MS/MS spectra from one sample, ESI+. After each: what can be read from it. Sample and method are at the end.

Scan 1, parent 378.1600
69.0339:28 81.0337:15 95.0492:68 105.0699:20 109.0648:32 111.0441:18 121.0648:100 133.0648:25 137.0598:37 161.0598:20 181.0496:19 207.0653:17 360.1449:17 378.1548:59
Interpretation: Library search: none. Tentative formulas, best first: C12H28NO12+, score 0.37. Small ions: 105.0699 C8H9+, 69.0339 C4H5O+. Eluted at 148 s.

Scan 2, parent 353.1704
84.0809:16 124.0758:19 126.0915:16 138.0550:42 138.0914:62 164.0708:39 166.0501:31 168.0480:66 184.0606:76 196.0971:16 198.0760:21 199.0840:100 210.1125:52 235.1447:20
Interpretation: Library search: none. No confident formula. Small ions: 84.0809 C5H10N+. Possible markers: 84.0809 (lysine or pipecolate immonium). Eluted at 148 s.

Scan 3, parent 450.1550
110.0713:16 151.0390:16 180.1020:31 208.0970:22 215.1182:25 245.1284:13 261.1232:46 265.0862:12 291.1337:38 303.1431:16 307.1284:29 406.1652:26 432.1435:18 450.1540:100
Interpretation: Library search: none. Tentative formulas, best first: C17H28N3O9S+, score 0.31. Losses from the precursor: H2O to 432.1435, CO2 to 406.1652. Eluted at 152 s.

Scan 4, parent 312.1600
70.0654:7[C4H8N+] 81.0336:9[C5H5O+] 84.0809:10[C5H10N+] 93.0699:10[C7H9+] 99.0441:7[C5H7O2+] 107.0855:8[C8H11+] 121.0648:91[C8H9O+] 124.0758:8[C7H10NO+] 125.0961:18[C8H13O+] 149.0598:28[C9H9O2+] 149.0961:7[C10H13O+] 151.0390:25[C8H7O3+] 192.1019:64[C11H14NO2+] 312.1583:100[C19H22NO3+ precursor]
Interpretation: Ion formula probably C19H22NO3+. (p = 0.55). Eluted at 152 s.

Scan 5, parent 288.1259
84.0809:20[C5H10N+] 107.0856:22[C8H11+] 128.0706:12[C6H10NO2+] 132.0114:46[C4H6NO2S+] 133.1012:13[C10H13+] 136.0757:28[C8H10NO+] 138.0913:26[C8H12NO+] 142.0322:11[C6H8NOS+] 164.0707:100[C9H10NO2+] 182.0999:24[C10H16NS+] 224.1106:14[C12H18NOS+] 228.1054:98[C11H18NO2S+] 242.1208:64[C12H20NO2S+] 288.1256:85[C13H22NO4S+ precursor]
Interpretation: Ion formula probably C13H22NO4S+. This scan alone may not settle the call. (p = 0.68). Eluted at 153 s.

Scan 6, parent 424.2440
108.0807:7[C7H10N+] 126.0913:13[C7H12NO+] 150.0914:15[C9H12NO+] 166.0863:11[C9H12NO2+] 168.1020:66[C9H14NO2+] 180.1019:49[C10H14NO2+] 210.1125:17[C11H16NO3+] 222.1125:12[C12H16NO3+] 246.1123:100[C14H16NO3+] 264.1227:51[C14H18NO4+] 275.1750:6[C16H23N2O2+] 293.1854:41[C16H25N2O3+] 335.1962:10[C18H27N2O4+] 371.1965:15[C21H27N2O4+]
Interpretation: Ion formula probably C21H34N3O6+. (p = 0.62). Eluted at 155 s.

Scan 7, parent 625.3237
138.0914:2 164.0706:7[C9H10NO2+] 180.1019:3 182.0812:4 246.1360:2 247.1438:3 256.1330:2 257.1646:26[C16H21N2O+] 283.1436:7[C17H19N2O2+] 301.1540:39[C17H21N2O3+] 319.1650:100[C17H23N2O4+] 320.1679:6
Interpretation: Ion formula probably C33H45N4O8+. This scan alone may not settle the call. (p = 0.67). Eluted at 155 s.

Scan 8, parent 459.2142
70.0655:9[C4H8N+] 72.0811:39[C4H10N+] 84.0809:37[C5H10N+] 86.0966:14[C5H12N+] 98.0602:14[C5H8NO+] 115.0866:18[C5H11N2O+] 137.0598:9[C8H9O2+] 152.0706:10[C8H10NO2+] 166.0864:15[C9H12NO2+] 180.1019:13[C10H14NO2+] 311.0906:52[C18H15O5+] 371.1129:100[C20H19O7+] 442.1863:32[C24H28NO7+] 459.2127:58[C24H31N2O7+ precursor]
Interpretation: Ion formula probably C24H31N2O7+. (p = 0.59). Eluted at 156 s.

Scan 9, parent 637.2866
140.0705:54[C7H10NO2+] 164.0706:66[C9H10NO2+] 166.0863:100[C9H12NO2+] 174.0549:25[C10H8NO2+] 297.1226:28[C17H17N2O3+] 301.1539:26[C17H21N2O3+] 311.1382:83[C18H19N2O3+] 313.1537:47[C18H21N2O3+] 319.1647:62[C17H23N2O4+] 337.1178:51[C19H17N2O4+] 339.1339:61[C19H19N2O4+] 452.2179:76[C25H30N3O5+] 478.1973:39[C26H28N3O6+] 619.2756:28[C33H39N4O8+]
Interpretation: C33H41N4O9+; most likely C33H40N4O9 as [M+H]+. No structure assigned. Class: Tetrapyrroles and derivatives. (p = 0.89). Eluted at 156 s.
Possible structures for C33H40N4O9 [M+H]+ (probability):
  CC1=C(CCC(=O)O)C(=Cc2[nH]c(CC3NC(=O)C(C(O)CO)=C3C)c(C)c2CCC(=O)O)N=C1C=C1NC(=O)C(C)=C1CCO (in silico): 0.06
  Cc1c(C=O)[nH]c(Cc2[nH]c3c(c2C)C(=O)C(C(=O)O)C3c2[nH]c(CC3NC(=O)C(CO)C3C)c(C)c2CCC(=O)O)c1CCO (in silico): 0.05
  none of these: 0.89

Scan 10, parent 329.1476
70.0655:14[C4H8N+] 84.0809:27[C5H10N+] 86.0965:7[C5H12N+] 98.0965:19[C6H12N+] 130.0863:16[C6H12NO2+] 132.0421:10[C6H7NNaO+] 137.0598:10[C8H9O2+] 184.0427:17 191.0553:10[C8H10NNaO3+•] 196.1696:16 215.1393:16[C10H19N2O3+] 241.1911:7 259.2015:10 329.1476:100[C16H22N2NaO4+ precursor]
Interpretation: Ion formula probably C16H22N2NaO4+. Another ion of the same compound would help confirm this. (p = 0.82). Eluted at 157 s.

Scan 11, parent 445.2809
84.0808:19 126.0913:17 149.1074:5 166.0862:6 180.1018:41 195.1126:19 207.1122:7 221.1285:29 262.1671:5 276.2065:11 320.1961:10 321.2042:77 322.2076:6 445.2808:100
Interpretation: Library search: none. Tentative formulas, best first: C24H37N4O4+, score 0.08. Small ions: 149.1074 C9H13N2+, 84.0808 C5H10N+. Possible markers: 84.0808 (lysine or pipecolate immonium). Eluted at 157 s.

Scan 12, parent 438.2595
70.0654:26[C4H8N+] 84.0809:13[C5H10N+] 131.0491:17[C9H7O+] 150.0914:14[C9H12NO+] 168.1019:38[C9H14NO2+] 180.1019:100[C10H14NO2+] 207.0917:23[C14H11N2+] 223.0868:38[C14H11N2O+] 251.0921:15[C13H15O5+] 260.1278:70[C15H18NO3+] 278.1384:43[C15H20NO4+] 293.1853:22[C16H25N2O3+] 385.2115:15[C22H29N2O4+] 438.2583:20[C22H36N3O6+ precursor]
Interpretation: Ion formula probably C22H36N3O6+. (p = 0.70). Eluted at 158 s.

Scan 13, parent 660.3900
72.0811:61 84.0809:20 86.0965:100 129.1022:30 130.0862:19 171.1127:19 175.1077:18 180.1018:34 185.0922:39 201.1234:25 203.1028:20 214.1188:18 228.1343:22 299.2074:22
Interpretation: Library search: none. No confident formula. Small ions: 86.0965 C5H12N+, 84.0809 C5H10N+, 72.0811 C4H10N+. Possible markers: 86.0965 (leucine or isoleucine immonium), 84.0809 (lysine or pipecolate immonium). Eluted at 160 s.

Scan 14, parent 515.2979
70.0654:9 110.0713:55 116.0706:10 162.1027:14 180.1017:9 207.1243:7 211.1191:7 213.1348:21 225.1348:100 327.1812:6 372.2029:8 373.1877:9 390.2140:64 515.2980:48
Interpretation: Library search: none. No confident formula. Small ions: 116.0706 C5H10NO2+, 70.0654 C4H8N+. Eluted at 160 s.

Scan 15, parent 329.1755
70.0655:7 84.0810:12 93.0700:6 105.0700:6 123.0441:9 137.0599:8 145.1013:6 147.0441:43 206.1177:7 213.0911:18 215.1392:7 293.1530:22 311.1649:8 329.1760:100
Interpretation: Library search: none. No confident formula. Losses from the precursor: H2O to 311.1649. Small ions: 145.1013 C11H13+, 105.0700 C8H9+, 93.0700 C7H9+, 84.0810 C5H10N+, 70.0655 C4H8N+. Possible markers: 84.0810 (lysine or pipecolate immonium), 70.0655 (proline immonium). Eluted at 161 s.

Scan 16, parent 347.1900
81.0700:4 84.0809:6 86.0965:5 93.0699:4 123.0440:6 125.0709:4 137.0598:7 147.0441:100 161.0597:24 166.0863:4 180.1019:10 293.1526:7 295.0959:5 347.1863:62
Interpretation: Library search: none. Tentative formulas, best first: C19H28N2O2P+, score 0.13. Small ions: 84.0809 C5H10N+. Eluted at 161 s.

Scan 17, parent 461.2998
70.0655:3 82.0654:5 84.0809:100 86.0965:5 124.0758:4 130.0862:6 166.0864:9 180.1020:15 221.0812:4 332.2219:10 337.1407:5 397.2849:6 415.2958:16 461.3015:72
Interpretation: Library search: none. Tentative formulas, best first: C26H41N2O5+, score 0.90. If right, neutral C26H40N2O5, [M+H]+. If C26H41N2O5+: peaks explained: 415.2958 C25H39N2O3+, 397.2849 C25H37N2O2+, 332.2219 C20H30NO3+, 221.0812 C12H13O4+, 180.1020 C10H14NO2+, 166.0864 C9H12NO2+, 130.0862 C6H12NO2+, 86.0965 C5H12N+, 84.0809 C5H10N+, 82.0654 C5H8N+. Losses from the precursor: CH2O2 to 415.2958. Eluted at 162 s.

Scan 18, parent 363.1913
148.0757:13[C9H10NO+] 160.0760:8[C10H10NO+] 166.0863:15[C9H12NO2+] 167.0704:10[C9H11O3+] 179.0703:16[C10H11O3+] 197.0810:8[C10H13O4+] 208.0969:8[C11H14NO3+] 257.1284:30[C15H17N2O2+] 275.1389:84[C15H19N2O3+] 276.1202:18 317.1496:100[C17H21N2O4+] 318.1522:8 345.1826:9[C19H25N2O4+] 363.1916:36[C19H27N2O5+ precursor]
Interpretation: C19H27N2O5+; most likely C19H26N2O5 as [M+H]+. No structure assigned. (p = 0.77). Eluted at 162 s.

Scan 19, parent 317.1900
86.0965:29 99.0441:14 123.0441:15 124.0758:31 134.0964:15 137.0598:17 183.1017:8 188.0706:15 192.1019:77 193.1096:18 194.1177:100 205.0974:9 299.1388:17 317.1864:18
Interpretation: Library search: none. No confident formula. Small ions: 86.0965 C5H12N+. Possible markers: 86.0965 (leucine or isoleucine immonium). Eluted at 163 s.

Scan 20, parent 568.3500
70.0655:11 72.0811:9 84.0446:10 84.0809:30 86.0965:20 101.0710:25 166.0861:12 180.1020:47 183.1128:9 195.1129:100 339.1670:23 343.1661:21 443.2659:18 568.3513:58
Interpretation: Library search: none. No confident formula. Small ions: 101.0710 C4H9N2O+, 86.0965 C5H12N+, 84.0809 C5H10N+, 84.0446 C4H6NO+, 72.0811 C4H10N+, 70.0655 C4H8N+. Possible markers: 86.0965 (leucine or isoleucine immonium), 84.0809 (lysine or pipecolate immonium). Eluted at 164 s.

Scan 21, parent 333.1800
107.0491:7[C7H7O+] 126.0915:4 133.0648:12[C9H9O+] 137.0598:7[C8H9O2+] 145.0650:3 162.0914:26[C10H12NO+] 167.0704:6[C9H11O3+] 180.1020:14[C10H14NO2+] 187.0755:5[C12H11O2+] 207.0918:9 208.0970:100[C11H14NO3+] 209.1010:5 263.1060:4 281.1169:21
Interpretation: Ion formula probably C18H25N2O4+. This scan alone may not settle the call. (p = 0.64). Eluted at 164 s.

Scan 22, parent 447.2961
86.0965:4[C5H12N+] 108.0807:13[C7H10N+] 114.0913:3[C6H12NO+] 126.0913:3[C7H12NO+] 128.1069:4[C7H14NO+] 145.1335:13[C7H17N2O+] 150.0914:8[C9H12NO+] 160.0757:3[C10H10NO+] 168.1019:42[C9H14NO2+] 180.1018:22[C10H14NO2+] 303.1695:10[C17H23N2O3+] 304.2013:7[C17H26N3O2+] 322.2117:25[C17H28N3O3+] 447.2964:100[C24H39N4O4+ precursor]
Interpretation: Ion formula probably C24H39N4O4+. (p = 0.78). Eluted at 165 s.

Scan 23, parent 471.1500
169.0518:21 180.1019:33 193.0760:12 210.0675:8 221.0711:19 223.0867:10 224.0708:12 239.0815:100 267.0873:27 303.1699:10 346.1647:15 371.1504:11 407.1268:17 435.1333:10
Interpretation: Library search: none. No confident formula. Eluted at 166 s.

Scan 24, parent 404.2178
84.0809:3 86.0966:5[C5H12N+] 114.0549:5[C5H8NO2+] 166.0863:63[C9H12NO2+] 180.1019:6[C10H14NO2+] 192.1017:5[C11H14NO2+] 206.1176:44[C12H16NO2+] 218.1176:4 219.1130:5[C12H15N2O2+] 261.1231:15[C14H17N2O3+] 272.1508:3 279.1335:100[C14H19N2O4+] 280.1373:8 291.1698:22[C16H23N2O3+]
Interpretation: Ion formula probably C21H30N3O5+. Another ion of the same compound would help confirm this. (p = 0.69). Eluted at 166 s.

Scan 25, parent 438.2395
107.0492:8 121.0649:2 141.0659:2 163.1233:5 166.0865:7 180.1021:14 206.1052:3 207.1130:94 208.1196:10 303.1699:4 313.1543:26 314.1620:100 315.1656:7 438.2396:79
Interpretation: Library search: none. Tentative formulas, best first: C25H32N3O4+, score 0.09. Eluted at 167 s.

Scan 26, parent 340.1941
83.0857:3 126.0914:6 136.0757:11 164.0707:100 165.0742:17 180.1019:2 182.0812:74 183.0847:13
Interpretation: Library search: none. Tentative formulas, best first: C18H30NO3S+, score 0.84. If right, neutral C18H29NO3S, [M+H]+. If C18H30NO3S+: fragments: 182.0812 C9H12NO3+, 164.0707 C9H10NO2+, 136.0757 C8H10NO+, 126.0914 C7H12NO+. Eluted at 168 s.

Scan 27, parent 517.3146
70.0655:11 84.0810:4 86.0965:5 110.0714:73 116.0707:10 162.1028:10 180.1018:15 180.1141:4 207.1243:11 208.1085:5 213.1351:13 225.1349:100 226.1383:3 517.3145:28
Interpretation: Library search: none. No confident formula. Small ions: 116.0707 C5H10NO2+, 70.0655 C4H8N+. Eluted at 168 s.

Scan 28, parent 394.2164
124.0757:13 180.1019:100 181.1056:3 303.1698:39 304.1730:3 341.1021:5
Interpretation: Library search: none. Tentative formulas, best first: C20H32N3O3S+, score 0.21. Eluted at 169 s.

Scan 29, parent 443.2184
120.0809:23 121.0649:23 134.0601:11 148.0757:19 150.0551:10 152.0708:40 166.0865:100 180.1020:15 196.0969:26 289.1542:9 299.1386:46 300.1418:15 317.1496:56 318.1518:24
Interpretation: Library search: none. No confident formula. Small ions: 120.0809 C8H10N+. Possible markers: 120.0809 (phenylalanine immonium). Eluted at 169 s.

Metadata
Organism: Homo sapiens
Acquired on: Q Exactive
Study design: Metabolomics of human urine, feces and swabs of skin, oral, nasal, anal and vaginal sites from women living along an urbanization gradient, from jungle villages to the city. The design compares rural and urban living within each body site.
Clinical group: healthy
Material: feces
Extract: ethanol-water (9:1)
Method: C18 positive ESI, Q Exactive
Project: Amerindians UrbanizationGradient
Accession: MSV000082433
